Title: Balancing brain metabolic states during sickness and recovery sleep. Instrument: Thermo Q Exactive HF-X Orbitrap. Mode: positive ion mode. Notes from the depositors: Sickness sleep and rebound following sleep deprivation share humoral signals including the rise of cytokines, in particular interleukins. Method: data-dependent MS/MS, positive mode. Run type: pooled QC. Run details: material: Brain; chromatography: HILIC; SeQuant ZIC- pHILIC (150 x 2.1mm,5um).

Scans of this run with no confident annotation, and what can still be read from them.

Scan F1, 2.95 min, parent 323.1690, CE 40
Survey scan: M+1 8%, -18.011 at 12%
323.1693; 54 (C14H27O8+ precursor)
305.1594; 12 (C14H25O7+ (loss of H2O))
304.2992; 2
229.7361; 3
189.1123; 4
187.0963; 100 (C9H15O4+ (loss of C5H12O4))
139.0760; 2
137.0807; 2
119.0701; 7 (C5H11O3+)
101.0595; 20 (C5H9O2+)
99.0440; 7 (C5H7O2+)
87.0439; 28 (C4H7O2+)
83.0490; 21 (C5H7O+)
73.0648; 4 (C4H9O+)
71.0491; 53 (C4H7O+)
69.0335; 16 (C4H5O+)
68.0257; 2
55.0545; 4 (C4H7+)
ID: Best ion formula, uncertain: C14H27O8+.
Possible structures for C14H26O8 [M+H]+ (probability): C=C(C)C(=O)OCC(CO)(CO)COCC(CO)(CO)CO, p=12%; OCC1(CO)COC(CCC2OCC(CO)(CO)CO2)OC1 (in silico), p=3%; something else, p=85%

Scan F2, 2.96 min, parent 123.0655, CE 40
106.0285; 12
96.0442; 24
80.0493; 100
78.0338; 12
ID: Best ion formula, uncertain: C5H7N4+. The spectrum may be mixed.

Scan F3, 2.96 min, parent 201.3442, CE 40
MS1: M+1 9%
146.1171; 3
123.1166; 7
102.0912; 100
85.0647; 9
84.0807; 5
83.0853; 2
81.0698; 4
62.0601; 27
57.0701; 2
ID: No confident formula. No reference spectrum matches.

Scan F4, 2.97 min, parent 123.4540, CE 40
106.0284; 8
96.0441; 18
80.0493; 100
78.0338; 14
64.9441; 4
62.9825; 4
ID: No confident formula. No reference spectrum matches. The spectrum may be mixed.

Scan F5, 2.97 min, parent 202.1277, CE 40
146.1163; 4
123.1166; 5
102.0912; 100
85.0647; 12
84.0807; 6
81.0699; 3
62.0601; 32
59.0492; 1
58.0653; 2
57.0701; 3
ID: By mass alone: 123.1166 C9H15+, 102.0912 C5H12NO+, 85.0647 C5H9O+, 84.0807 C5H10N+, 62.0601 C2H8NO+. No confident formula. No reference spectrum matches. The spectrum may be mixed.

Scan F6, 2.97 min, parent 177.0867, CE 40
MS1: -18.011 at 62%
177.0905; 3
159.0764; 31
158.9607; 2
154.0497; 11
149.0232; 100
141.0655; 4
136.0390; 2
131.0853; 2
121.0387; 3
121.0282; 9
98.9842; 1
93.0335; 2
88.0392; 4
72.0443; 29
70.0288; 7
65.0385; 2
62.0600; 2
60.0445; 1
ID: Composition C6H13N2O4+; not identified further. Much of the strong signal is not assigned to this ion.

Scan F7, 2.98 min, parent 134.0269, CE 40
134.0270; 19 (C4H8NO2S+ precursor)
105.0006; 4
96.9736; 1
88.0214; 100 (C3H6NS+ (loss of CH2O2))
87.0808; 1
86.9897; 3
74.0235; 4
58.9949; 3
ID: Likely Thiazolidine-4-carboxylic acid, O=C(O)C1CSCN1 (C4H7NO2S, [M+H]+).
Possible structures for C4H7NO2S [M+H]+ (probability): Thiazolidine-4-carboxylic acid, O=C(O)C1CSCN1, p=85%; something else, p=15%

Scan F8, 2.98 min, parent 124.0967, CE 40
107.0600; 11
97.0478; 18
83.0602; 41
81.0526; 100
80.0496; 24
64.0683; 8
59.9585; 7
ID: No confident formula. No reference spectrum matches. The spectrum may be mixed.
